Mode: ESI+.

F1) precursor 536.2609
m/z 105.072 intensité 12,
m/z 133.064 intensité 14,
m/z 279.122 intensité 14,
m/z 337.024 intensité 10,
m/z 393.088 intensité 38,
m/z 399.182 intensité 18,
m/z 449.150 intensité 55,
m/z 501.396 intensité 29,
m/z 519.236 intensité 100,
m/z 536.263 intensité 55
Losses from the precursor: NH3 to 519.236. Formula: undetermined. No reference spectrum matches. tR 1.1 min.

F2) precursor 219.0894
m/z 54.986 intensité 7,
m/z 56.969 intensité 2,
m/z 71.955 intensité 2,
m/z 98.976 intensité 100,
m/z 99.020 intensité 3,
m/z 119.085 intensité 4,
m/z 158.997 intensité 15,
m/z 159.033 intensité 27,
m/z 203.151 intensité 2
Likely metal adduct ion. tR 1.1 min.

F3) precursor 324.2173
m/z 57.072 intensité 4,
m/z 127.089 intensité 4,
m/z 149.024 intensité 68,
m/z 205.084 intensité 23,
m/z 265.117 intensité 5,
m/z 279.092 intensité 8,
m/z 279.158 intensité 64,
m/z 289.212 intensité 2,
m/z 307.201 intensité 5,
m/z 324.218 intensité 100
Ion formula C18H30NO4+; adduct and structure open. This scan alone may not settle the call. tR 1.1 min.
Fragment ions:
- 149.024 C8H5O3+ loss of C10H25NO
- 279.158 C16H23O4+ loss of C2H7N
- 324.218 precursor

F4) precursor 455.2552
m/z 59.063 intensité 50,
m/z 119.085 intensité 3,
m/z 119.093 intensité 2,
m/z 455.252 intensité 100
Ion formula C26H35N2O5+; adduct and structure open. This ion alone may not settle the call. tR 1.1 min.

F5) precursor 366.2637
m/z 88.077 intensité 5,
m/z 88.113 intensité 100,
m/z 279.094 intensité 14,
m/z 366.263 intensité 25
Ion formula probably C21H36NO4+. tR 1.2 min.
Fragment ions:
- 88.077 C4H10NO+
- 88.113 C5H14N+
- 366.263 precursor
Chance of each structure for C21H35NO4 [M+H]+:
- CCCCCCCCCCCCNC(Cc1ccc(O)c(O)c1)C(=O)O 0.07
- other 0.93

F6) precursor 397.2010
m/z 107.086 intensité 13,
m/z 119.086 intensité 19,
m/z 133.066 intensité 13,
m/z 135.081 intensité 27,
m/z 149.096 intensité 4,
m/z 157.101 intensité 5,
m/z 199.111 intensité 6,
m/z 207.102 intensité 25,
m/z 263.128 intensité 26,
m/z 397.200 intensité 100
Ion formula probably C24H29O5+. tR 1.2 min.
Fragment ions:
- 107.086 C8H11+
- 119.086 C9H11+
- 133.066 C9H9O+
- 135.081 C9H11O+
- 149.096 C10H13O+
- 157.101 C12H13+
- 199.111 C14H15O+ loss of C10H14O4
- 207.102 C12H15O3+ loss of C12H14O2
- 263.128 C15H19O4+ loss of C9H10O
- 397.200 precursor
Chance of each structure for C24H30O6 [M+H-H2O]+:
- Dimethyldibenzylidene sorbitol, Cc1ccc(C2OC3COC(c4ccc(C)c(C)c4)OC3C(C(O)CO)O2)cc1C 0.10
- Cc1cc(C)cc(C2OC3COC(c4cc(C)cc(C)c4)OC3C(C(O)CO)O2)c1 0.03
- other 0.87

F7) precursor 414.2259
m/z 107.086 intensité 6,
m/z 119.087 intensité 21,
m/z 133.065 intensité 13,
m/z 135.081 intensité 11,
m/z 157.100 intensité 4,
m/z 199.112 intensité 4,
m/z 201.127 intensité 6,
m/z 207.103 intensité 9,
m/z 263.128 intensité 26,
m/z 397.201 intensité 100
C24H32NO5+; most likely C24H28O5 as [M+NH4]+. No structure assigned. tR 1.2 min.
Fragment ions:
- 107.086 C8H11+
- 119.087 C9H11+
- 133.065 C9H9O+
- 135.081 C9H11O+
- 199.112 C14H15O+
- 201.127 C14H17O+
- 207.103 C12H15O3+
- 263.128 C15H19O4+ loss of C9H13NO
- 397.201 C24H29O5+ loss of NH3

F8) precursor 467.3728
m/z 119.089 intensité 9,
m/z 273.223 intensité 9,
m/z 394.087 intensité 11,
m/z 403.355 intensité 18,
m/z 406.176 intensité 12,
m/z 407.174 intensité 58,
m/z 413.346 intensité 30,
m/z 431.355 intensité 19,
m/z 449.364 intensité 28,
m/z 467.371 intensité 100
Ion formula probably C28H51O5+. tR 1.2 min.

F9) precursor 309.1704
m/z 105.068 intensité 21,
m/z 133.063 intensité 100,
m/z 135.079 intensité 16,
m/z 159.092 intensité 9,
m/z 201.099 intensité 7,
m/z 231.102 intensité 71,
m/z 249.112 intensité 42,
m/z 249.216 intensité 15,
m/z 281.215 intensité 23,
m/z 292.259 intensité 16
Ion formula probably C17H25O5+. This scan alone may not settle the call. tR 1.3 min.

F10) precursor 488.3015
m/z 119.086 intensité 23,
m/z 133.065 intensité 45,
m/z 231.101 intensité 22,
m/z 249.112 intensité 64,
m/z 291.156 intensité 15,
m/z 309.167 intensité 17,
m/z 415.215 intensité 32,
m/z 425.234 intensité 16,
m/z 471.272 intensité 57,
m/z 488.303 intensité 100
Ion formula probably C28H42NO6+. tR 1.3 min.
Fragment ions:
- 119.086 C9H11+
- 133.065 C9H9O+
- 231.101 C14H15O3+
- 249.112 C14H17O4+
- 415.215 C24H31O6+ loss of C4H11N
- 425.234 C26H33O5+ loss of C2H9NO
- 471.272 C28H39O6+ loss of NH3
- 488.303 precursor

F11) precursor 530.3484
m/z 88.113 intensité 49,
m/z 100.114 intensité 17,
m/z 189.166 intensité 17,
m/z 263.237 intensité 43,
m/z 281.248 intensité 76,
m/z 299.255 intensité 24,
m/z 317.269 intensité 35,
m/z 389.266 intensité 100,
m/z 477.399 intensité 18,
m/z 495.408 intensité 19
Small ions: 88.113 C5H14N+. Formula: undetermined. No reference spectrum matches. tR 1.3 min.

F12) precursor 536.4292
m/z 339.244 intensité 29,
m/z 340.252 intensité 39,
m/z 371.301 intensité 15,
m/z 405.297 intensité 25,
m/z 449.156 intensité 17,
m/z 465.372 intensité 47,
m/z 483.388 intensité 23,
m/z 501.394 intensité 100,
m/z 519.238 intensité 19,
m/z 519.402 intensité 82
Losses from the precursor: NH3 to 519.402, H2O + NH3 to 501.394. Formula: undetermined. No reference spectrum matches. tR 1.3 min.

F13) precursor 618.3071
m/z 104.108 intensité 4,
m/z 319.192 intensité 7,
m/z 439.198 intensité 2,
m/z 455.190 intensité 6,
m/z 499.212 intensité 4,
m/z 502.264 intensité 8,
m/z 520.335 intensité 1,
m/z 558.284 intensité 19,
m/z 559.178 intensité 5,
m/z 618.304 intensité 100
Losses from the precursor: C2H4O2 to 558.284. Small ions: 104.108 C5H14NO+. Formula: undetermined. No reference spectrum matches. tR 1.3 min.

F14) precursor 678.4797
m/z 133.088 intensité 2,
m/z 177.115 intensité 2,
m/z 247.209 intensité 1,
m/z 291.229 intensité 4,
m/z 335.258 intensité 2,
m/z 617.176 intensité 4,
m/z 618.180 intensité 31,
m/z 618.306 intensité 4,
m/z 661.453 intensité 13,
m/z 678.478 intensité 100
Ion formula probably C35H68NO11+. This scan alone may not settle the call. tR 1.3 min.

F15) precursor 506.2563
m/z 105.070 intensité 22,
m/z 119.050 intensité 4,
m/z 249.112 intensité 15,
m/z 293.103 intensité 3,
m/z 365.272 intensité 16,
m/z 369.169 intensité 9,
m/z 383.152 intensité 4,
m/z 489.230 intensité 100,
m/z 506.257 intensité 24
Ion formula probably C30H36NO6+. tR 1.5 min.
Fragment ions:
- 105.070 C8H9+
- 119.050 C8H7O+
- 249.112 C14H17O4+
- 369.169 C22H25O5+ loss of C8H11NO
- 383.152 C22H23O6+ loss of C8H13N
- 489.230 C30H33O6+ loss of NH3
- 506.257 precursor

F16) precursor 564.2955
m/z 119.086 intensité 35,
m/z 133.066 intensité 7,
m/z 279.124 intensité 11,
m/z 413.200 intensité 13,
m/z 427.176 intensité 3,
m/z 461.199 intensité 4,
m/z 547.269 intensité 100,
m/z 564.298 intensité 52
Ion formula probably C33H42NO7+. tR 1.5 min.
Fragment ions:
- 119.086 C9H11+
- 133.066 C9H9O+
- 279.124 C15H19O5+
- 413.200 C27H27NO3+•
- 547.269 C33H39O7+ loss of NH3
- 564.298 precursor

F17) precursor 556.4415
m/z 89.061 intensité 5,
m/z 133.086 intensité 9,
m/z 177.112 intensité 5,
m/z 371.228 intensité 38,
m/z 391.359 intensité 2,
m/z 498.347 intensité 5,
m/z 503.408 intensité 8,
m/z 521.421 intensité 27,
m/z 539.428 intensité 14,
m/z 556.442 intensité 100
Tentatively Octaethylene glycol monododecyl ether, CCCCCCCCCCCCOCCOCCOCCOCCOCCOCCOCCOCCO or a related isomer (C28H58O9, [M+NH4]+). Class: Organooxygen compounds. tR 1.5 min.
Fragment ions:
- 89.061 C4H9O2+
- 133.086 C6H13O3+
- 177.112 C8H17O4+
- 371.228 C16H35O9+ loss of C12H27N
- 391.359 C26H47O2+ loss of C2H15NO7
- 556.442 precursor
Chance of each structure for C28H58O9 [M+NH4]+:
- Octaethylene glycol monododecyl ether, CCCCCCCCCCCCOCCOCCOCCOCCOCCOCCOCCOCCO 0.60
- CCCCCCCCCCC(C)OCCOCCOCCOCCOCCOCCOCCOCCO (in silico) 0.03
- other 0.37

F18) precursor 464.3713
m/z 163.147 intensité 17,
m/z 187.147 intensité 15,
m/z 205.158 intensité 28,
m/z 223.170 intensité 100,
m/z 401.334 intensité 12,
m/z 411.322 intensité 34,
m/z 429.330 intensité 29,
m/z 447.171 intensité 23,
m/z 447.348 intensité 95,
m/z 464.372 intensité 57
C28H50NO4+; most likely C28H46O4 as [M+NH4]+. No structure assigned. tR 1.6 min.
Fragment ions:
- 187.147 C14H19+
- 205.158 C14H21O+
- 223.170 C14H23O2+
- 447.348 C28H47O4+ loss of NH3
- 464.372 precursor

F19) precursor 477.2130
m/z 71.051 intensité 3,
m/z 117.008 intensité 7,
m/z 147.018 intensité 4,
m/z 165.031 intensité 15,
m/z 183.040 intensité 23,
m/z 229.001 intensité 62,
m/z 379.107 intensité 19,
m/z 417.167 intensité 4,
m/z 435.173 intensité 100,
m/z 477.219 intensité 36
Ion formula probably C22H39O7P2+. Class: Benzene and substituted derivatives. tR 1.6 min.
Fragment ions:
- 165.031 C5H10O4P+
- 229.001 C5H11O6P2+
- 379.107 C15H25O7P2+ loss of C7H14
- 435.173 C19H33O7P2+ loss of C3H6
- 477.219 precursor

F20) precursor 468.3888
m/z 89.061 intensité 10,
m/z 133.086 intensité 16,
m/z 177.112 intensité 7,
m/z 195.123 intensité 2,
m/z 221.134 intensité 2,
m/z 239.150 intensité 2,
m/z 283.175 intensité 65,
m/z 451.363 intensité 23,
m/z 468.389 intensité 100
Tentatively Hexaethylene glycol monododecyl ether, CCCCCCCCCCCCOCCOCCOCCOCCOCCOCCO or a related isomer (C24H50O7, [M+NH4]+). Class: Organooxygen compounds. tR 1.6 min.
Fragment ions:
- 283.175 C12H27O7+ loss of C12H27N
- 451.363 C24H51O7+ loss of NH3
- 468.389 precursor
Chance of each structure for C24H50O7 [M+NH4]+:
- Hexaethylene glycol monododecyl ether, CCCCCCCCCCCCOCCOCCOCCOCCOCCOCCO 0.27
- CCCCCCCCCCC(C)OCCOCCOCCOCCOCCOCCO (in silico) 0.04
- CCCCCCCC(CCCC)OCCOCCOCCOCCOCCOCCO 0.03
- other 0.66

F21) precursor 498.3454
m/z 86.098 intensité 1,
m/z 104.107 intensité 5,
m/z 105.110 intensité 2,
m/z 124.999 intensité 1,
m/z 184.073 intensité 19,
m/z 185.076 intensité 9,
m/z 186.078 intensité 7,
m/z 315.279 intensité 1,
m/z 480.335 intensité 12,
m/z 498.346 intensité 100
Ion formula probably C24H51NO7P+. The selected precursor is its M+2 isotope peak. tR 1.7 min.

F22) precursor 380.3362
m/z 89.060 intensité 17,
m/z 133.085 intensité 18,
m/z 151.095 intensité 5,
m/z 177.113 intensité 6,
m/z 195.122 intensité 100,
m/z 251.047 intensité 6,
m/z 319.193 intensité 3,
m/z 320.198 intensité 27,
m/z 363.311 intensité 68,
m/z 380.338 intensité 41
[M+NH4]+ of C20H42O5; probably 3,6,9,12-Tetraoxatetracosan-1-ol, CCCCCCCCCCCCOCCOCCOCCOCCO or a near isomer. Class: Organooxygen compounds. tR 1.8 min.
Fragment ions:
- 195.122 C8H19O5+ loss of C12H27N
- 363.311 C20H43O5+ loss of NH3
- 380.338 precursor
Chance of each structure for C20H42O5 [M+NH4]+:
- 3,6,9,12-Tetraoxatetracosan-1-ol, CCCCCCCCCCCCOCCOCCOCCOCCO 0.78
- 2-[2-[2-[2-(3-methylundecoxy)ethoxy]ethoxy]ethoxy]ethanol, CCCCCCCCC(C)CCOCCOCCOCCOCCO 0.04
- other 0.18

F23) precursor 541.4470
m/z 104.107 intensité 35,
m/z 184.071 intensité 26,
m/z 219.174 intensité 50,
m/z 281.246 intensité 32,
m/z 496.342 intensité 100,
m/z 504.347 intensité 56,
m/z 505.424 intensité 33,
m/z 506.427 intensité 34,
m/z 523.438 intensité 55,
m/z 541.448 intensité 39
Losses from the precursor: H2O to 523.438, 2 H2O to 505.424. Small ions: 104.107 C5H14NO+. Formula: undetermined. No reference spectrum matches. tR 1.8 min.

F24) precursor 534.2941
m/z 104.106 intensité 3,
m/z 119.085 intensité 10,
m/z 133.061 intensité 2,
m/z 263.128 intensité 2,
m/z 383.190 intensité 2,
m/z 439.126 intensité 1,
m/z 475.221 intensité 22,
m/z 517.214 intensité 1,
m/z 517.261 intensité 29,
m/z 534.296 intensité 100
Ion formula probably C24H50KNO7P+. This ion alone may not settle the call. tR 1.8 min.
Fragment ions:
- 104.106 C5H14NO+
- 119.085 C9H11+
- 263.128 C15H19O4+
- 475.221 C21H41KO7P+ loss of C3H9N
- 534.296 precursor

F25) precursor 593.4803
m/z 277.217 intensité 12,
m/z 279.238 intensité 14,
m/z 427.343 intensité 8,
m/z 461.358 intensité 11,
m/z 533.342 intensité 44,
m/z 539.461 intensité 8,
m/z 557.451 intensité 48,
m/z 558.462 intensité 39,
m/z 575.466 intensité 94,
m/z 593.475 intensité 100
Ion formula probably C36H65O6+. This ion alone may not settle the call. tR 1.9 min.
Fragment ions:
- 277.217 C18H29O2+
- 427.343 C25H47O5+ loss of C11H18O
- 558.462 C36H62O4+•
- 575.466 C36H63O5+ loss of H2O
- 593.475 precursor

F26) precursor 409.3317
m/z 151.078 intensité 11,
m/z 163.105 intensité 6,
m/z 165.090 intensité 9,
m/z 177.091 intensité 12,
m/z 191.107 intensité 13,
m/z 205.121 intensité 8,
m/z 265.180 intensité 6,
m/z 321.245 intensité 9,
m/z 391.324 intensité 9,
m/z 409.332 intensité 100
Losses from the precursor: H2O to 391.324. Formula: undetermined. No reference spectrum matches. tR 1.9 min.

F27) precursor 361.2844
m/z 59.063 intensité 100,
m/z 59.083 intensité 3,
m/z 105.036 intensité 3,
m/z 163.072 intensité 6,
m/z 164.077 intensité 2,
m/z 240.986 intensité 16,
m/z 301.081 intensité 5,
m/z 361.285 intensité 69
Ion formula probably C22H37N2O2+. This ion alone may not settle the call. Some main peaks are unassigned, so the spectrum may be mixed. tR 2.0 min.

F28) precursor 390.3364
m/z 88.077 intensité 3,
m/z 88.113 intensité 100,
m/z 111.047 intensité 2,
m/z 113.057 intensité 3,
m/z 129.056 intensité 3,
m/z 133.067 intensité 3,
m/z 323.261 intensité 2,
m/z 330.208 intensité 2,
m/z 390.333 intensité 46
Ion formula probably C25H44NO2+. tR 2.0 min.
Fragment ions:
- 88.113 C5H14N+
- 390.333 precursor

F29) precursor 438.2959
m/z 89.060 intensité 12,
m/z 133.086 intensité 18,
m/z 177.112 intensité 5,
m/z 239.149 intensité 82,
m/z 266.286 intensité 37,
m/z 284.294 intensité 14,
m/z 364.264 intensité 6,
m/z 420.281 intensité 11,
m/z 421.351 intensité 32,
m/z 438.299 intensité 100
Ion formula probably C21H45NO6P+. tR 2.0 min.

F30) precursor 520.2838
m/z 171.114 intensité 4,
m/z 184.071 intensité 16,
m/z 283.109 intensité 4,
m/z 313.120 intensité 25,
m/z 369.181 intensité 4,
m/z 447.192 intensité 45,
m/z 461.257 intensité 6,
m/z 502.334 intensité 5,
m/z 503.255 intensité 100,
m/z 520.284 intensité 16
Candidate ion formulas, none certain: C30H38N3O5+ 0.14. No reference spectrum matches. tR 2.0 min.

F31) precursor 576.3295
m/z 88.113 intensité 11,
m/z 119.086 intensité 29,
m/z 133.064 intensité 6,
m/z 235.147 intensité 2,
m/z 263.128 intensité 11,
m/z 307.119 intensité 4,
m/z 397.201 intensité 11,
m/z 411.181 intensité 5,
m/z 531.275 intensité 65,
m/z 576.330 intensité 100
Losses from the precursor: C2H7N to 531.275. Small ions: 119.086 C9H11+, 88.113 C5H14N+. Candidate ion formulas, none certain: C28H51NO9P+ 0.36. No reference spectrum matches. tR 2.0 min.

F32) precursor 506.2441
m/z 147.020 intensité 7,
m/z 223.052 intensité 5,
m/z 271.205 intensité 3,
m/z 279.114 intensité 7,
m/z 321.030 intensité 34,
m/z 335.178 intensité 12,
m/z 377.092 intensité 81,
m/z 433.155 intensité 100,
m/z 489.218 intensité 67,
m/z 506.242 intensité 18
C23H42NO7P2+; most likely C23H38O7P2 as [M+NH4]+. No structure assigned. tR 2.0 min.
Fragment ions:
- 147.020 C5H8O3P+
- 321.030 C11H15O7P2+ loss of C12H27N
- 377.092 C15H23O7P2+ loss of C8H19N
- 433.155 C19H31O7P2+ loss of C4H11N
- 489.218 C23H39O7P2+ loss of NH3
- 506.242 precursor
Chance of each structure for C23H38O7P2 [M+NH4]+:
- CC(C)(C)c1cc(C(C)(C)C)c(OP2OCC3(CO2)COP(=O)(O)OC3)c(C(C)(C)C)c1 (in silico) 0.18
- other 0.82

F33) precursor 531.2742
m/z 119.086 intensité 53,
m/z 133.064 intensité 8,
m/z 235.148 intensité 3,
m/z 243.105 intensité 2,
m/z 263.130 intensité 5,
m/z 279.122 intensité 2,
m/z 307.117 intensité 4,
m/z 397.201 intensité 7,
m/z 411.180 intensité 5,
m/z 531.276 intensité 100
Ion formula probably C33H39O6+. This ion alone may not settle the call. tR 2.0 min.
Fragment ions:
- 119.086 C9H11+
- 133.064 C9H9O+
- 235.148 C18H19+
- 263.130 C15H19O4+
- 307.117 C16H19O6+
- 397.201 C24H29O5+ loss of C9H10O
- 411.180 C24H27O6+ loss of C9H12
- 531.276 precursor

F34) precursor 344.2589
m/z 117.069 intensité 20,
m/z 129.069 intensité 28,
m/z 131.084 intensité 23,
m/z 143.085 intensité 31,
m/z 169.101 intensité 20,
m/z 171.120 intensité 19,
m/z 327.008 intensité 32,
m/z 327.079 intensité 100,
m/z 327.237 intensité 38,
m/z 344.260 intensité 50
Ion formula C22H34NO2+; adduct and structure open. tR 2.1 min.

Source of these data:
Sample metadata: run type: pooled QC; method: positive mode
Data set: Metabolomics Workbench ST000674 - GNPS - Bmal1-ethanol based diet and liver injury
